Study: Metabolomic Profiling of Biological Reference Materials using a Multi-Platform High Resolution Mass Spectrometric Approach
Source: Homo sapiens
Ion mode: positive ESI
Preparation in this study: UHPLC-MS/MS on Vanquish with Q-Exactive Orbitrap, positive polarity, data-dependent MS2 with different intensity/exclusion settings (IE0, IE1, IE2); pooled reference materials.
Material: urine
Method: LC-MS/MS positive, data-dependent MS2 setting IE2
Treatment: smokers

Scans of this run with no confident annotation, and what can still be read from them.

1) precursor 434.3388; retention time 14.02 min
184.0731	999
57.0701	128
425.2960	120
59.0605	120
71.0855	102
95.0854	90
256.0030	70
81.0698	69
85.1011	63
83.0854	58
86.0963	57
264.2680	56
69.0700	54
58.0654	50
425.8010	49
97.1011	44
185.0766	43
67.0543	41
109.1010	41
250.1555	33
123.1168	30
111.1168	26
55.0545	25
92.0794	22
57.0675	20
Small ions: 95.0854 C7H11+, 86.0963 C5H12N+, 85.1011 C6H13+, 83.0854 C6H11+, 81.0698 C6H9+, 71.0855 C5H11+, 69.0700 C5H9+, 59.0605 C2H7N2+, 57.0701 C4H9+. Candidate ion formulas, none certain: C23H49NO4P+ 0.09.

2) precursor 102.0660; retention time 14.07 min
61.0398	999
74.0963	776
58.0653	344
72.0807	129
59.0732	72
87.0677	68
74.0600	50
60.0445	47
The ion is C3H8N3O+.

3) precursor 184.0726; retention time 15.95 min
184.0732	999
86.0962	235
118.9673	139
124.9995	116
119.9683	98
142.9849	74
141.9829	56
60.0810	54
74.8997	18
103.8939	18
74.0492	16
[M]+ of C5H15NO4P; best candidate, uncertain: Phosphocholine, C[N+](C)(C)CCOP(=O)([O-])O.
Peak assignments: 60.0810: C3H10N+; 86.0962: C5H12N+; 124.9995: C2H6O4P+; 184.0732: precursor
Ranked candidates for C5H14NO4P [M]+: Phosphocholine, C[N+](C)(C)CCOP(=O)([O-])O, p=0.53; none of these, p=0.47

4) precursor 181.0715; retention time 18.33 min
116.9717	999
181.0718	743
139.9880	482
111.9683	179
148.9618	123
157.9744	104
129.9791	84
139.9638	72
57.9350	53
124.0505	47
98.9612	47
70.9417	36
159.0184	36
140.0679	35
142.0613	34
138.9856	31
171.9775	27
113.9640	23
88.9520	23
The ion is C7H9N4O2+. Much of the strong signal is not assigned to this ion.

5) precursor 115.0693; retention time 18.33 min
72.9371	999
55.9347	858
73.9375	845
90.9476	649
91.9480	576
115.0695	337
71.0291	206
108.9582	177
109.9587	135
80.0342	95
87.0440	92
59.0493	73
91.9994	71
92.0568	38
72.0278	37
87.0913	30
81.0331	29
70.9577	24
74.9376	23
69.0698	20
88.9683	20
Unknown.

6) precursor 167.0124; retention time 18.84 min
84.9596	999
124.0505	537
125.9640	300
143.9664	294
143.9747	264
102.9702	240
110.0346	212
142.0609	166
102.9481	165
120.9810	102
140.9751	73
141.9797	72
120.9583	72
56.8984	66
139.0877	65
Likely inorganic or metal-containing ion.
